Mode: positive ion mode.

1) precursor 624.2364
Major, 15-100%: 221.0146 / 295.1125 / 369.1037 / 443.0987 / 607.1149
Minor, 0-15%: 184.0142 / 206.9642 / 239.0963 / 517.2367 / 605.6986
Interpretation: Reads as siloxane background ion. A better scan would help confirm this. Confidence 0.93. It comes off at 40.1 min.

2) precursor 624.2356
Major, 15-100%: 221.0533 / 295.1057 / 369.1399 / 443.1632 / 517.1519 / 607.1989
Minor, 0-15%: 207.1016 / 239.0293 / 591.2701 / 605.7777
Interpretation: Reads as siloxane background ion. A better scan would help confirm this. Confidence 0.93. It comes off at 26.7 min.

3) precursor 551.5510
Major, 15-100%: 207.9730 / 221.0863 / 270.2790 [C17H36NO+] / 282.2791 [C18H36NO+]
Minor, 0-15%: 97.1005 [C7H13+] / 109.1017 [C8H13+] / 160.9808 / 222.0859 / 322.2930 / 441.1164
Interpretation: Ion formula probably C35H71N2O2+. Confidence 0.80. It comes off at 26.4 min.

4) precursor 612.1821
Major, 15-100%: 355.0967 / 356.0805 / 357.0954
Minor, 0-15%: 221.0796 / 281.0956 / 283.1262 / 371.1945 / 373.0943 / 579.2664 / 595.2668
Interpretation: Reads as siloxane background ion. A better scan would help confirm this. Confidence 0.93. It comes off at 39.1 min.

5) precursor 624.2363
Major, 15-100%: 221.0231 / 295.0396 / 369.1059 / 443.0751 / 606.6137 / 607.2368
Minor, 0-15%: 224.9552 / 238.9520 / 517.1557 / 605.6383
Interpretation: Reads as siloxane background ion. A better scan would help confirm this. Confidence 0.93. It comes off at 35.7 min.

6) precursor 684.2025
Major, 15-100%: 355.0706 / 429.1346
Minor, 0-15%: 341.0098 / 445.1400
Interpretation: Reads as siloxane background ion. A better scan would help confirm this. Confidence 0.93. It comes off at 39.7 min.

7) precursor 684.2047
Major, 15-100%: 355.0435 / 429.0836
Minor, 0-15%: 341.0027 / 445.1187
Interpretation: Reads as siloxane background ion. A better scan would help confirm this. Confidence 0.93. It comes off at 24.9 min.

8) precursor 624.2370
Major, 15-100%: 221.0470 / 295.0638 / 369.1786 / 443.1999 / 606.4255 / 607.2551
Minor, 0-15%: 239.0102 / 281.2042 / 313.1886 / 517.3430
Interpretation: Reads as siloxane background ion. A better scan would help confirm this. Confidence 0.93. It comes off at 43.8 min.

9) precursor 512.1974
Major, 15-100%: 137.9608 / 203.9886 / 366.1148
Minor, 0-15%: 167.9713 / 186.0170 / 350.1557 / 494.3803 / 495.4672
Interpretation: Composition C20H34NO14+; not identified further. A better scan would help confirm this. It comes off at 45.2 min.

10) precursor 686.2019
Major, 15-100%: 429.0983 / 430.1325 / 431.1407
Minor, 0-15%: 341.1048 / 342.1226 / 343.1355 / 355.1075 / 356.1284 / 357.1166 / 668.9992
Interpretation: Reads as siloxane background ion. A better scan would help confirm this. Confidence 0.93. It comes off at 44.7 min.

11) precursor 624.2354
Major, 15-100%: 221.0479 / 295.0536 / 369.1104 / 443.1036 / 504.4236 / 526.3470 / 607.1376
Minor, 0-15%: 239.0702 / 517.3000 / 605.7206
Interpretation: Reads as siloxane background ion. A better scan would help confirm this. Confidence 0.93. It comes off at 24.4 min.

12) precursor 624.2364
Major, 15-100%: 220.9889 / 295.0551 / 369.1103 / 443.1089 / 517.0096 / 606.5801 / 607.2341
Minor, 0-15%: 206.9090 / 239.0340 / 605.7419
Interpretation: Reads as siloxane background ion. A better scan would help confirm this. Confidence 0.93. It comes off at 28.9 min.

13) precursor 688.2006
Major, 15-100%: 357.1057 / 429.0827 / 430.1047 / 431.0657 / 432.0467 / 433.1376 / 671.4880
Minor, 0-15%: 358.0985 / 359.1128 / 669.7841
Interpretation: Tentative formulas, best first: C34H35NNaO13+, score 0.10. It comes off at 34.7 min.

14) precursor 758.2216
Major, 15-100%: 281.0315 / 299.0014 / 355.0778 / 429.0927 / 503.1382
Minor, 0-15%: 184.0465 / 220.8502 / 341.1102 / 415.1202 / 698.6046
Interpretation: Reads as siloxane background ion. A better scan would help confirm this. Confidence 0.93. It comes off at 24.3 min.

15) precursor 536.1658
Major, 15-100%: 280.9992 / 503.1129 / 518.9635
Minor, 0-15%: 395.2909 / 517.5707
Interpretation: Reads as siloxane background ion. A better scan would help confirm this. Confidence 0.93. It comes off at 31.3 min.

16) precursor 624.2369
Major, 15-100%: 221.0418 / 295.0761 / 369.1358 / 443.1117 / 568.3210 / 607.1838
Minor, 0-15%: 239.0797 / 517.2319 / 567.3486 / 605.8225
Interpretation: Reads as siloxane background ion. A better scan would help confirm this. Confidence 0.93. It comes off at 36.7 min.

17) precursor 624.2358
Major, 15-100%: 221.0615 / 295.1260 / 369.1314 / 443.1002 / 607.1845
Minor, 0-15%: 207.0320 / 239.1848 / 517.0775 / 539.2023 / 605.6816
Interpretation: Reads as siloxane background ion. A better scan would help confirm this. Confidence 0.93. It comes off at 34.6 min.

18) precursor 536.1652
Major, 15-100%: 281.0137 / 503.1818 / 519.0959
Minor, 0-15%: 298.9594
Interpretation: Reads as siloxane background ion. A better scan would help confirm this. Confidence 0.93. It comes off at 35.4 min.

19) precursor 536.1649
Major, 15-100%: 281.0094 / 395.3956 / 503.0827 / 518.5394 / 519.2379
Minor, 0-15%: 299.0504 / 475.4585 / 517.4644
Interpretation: Reads as siloxane background ion. A better scan would help confirm this. Confidence 0.93. It comes off at 30.0 min.

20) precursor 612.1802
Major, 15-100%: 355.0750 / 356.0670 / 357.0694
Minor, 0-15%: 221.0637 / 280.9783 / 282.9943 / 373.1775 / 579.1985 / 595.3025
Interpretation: Reads as siloxane background ion. A better scan would help confirm this. Confidence 0.93. It comes off at 23.8 min.

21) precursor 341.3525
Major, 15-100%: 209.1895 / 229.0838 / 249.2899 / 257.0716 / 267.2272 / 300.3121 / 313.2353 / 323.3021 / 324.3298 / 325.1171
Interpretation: Unknown. It comes off at 27.3 min.

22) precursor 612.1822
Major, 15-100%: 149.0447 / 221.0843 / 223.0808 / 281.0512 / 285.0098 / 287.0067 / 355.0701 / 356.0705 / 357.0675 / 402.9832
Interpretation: Low-mass fragments fit 149.0447 C5H9O5+. It comes off at 40.0 min.

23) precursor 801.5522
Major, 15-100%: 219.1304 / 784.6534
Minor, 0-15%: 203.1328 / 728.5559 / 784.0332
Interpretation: Ion formula probably C48H73N4O6+. Another ion of the same compound would help confirm this. Some main peaks are unassigned, so the spectrum may be mixed. It comes off at 46.4 min.

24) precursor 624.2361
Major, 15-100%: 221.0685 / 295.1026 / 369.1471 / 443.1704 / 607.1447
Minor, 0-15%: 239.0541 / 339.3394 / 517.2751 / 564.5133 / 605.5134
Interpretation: Reads as siloxane background ion. A better scan would help confirm this. Confidence 0.93. It comes off at 31.3 min.

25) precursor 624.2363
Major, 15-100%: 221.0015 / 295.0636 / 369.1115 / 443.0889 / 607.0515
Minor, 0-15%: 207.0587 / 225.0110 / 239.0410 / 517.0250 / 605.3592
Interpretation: Reads as siloxane background ion. A better scan would help confirm this. Confidence 0.93. It comes off at 30.0 min.

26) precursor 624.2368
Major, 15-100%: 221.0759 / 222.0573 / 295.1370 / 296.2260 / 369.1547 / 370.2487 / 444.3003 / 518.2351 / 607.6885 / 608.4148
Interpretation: Reads as siloxane background ion. A better scan would help confirm this. Confidence 0.93. It comes off at 39.5 min.

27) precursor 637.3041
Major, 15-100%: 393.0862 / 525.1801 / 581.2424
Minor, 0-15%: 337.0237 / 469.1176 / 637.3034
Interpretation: Mass differences fit C4H8 to 581.2424. Tentative formulas, best first: C27H50NaO15+, score 0.53; C29H49O15+, score 0.23. Top candidate: [M+Na]+ of C27H50O15. Under C27H50NaO15+: fragments: 581.2424 C23H42NaO15+, 525.1801 C19H34NaO15+, 469.1176 C15H26NaO15+, 393.0862 C11H21O15+, 337.0237 C7H13O15+. It comes off at 39.9 min.

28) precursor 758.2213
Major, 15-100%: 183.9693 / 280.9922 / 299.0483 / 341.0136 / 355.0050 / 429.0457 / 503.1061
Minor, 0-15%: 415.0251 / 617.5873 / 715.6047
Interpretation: Reads as siloxane background ion. A better scan would help confirm this. Confidence 0.93. It comes off at 46.7 min.

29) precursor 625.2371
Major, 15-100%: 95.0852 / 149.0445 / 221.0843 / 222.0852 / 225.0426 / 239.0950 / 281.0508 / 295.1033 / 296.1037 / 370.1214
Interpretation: Low-mass fragments fit 149.0445 C5H9O5+, 95.0852 C7H11+. It comes off at 43.6 min.

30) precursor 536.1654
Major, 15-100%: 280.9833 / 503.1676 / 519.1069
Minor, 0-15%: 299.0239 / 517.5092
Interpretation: Reads as siloxane background ion. A better scan would help confirm this. Confidence 0.93. It comes off at 43.6 min.

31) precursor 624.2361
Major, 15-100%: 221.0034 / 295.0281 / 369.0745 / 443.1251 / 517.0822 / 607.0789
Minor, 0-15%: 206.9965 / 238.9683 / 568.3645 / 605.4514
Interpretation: Reads as siloxane background ion. A better scan would help confirm this. Confidence 0.93. It comes off at 38.3 min.

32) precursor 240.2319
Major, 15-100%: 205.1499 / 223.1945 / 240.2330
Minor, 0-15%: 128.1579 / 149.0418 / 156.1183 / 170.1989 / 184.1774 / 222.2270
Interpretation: Ion formula probably C15H30NO+. A better scan would help confirm this. It comes off at 25.6 min.

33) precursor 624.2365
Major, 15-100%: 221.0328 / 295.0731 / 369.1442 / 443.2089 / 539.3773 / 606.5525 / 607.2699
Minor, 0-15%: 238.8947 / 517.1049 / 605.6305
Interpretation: Reads as siloxane background ion. A better scan would help confirm this. Confidence 0.93. It comes off at 32.6 min.

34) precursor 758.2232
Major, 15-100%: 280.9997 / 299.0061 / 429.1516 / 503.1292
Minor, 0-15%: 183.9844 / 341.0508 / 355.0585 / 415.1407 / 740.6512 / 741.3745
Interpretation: Reads as siloxane background ion. A better scan would help confirm this. Confidence 0.93. It comes off at 30.6 min.

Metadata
Sample origin: Homo sapiens
Instrument: LTQ Orbitrap Velos
Study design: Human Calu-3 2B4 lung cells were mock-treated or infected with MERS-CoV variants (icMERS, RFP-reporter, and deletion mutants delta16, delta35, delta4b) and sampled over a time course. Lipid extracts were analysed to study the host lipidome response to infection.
Material: Calu-3 2B4 cells
Time: 3 hours
Treatment: MERS-CoV expressing RFP infection
Method: lipidomics, positive mode
Study: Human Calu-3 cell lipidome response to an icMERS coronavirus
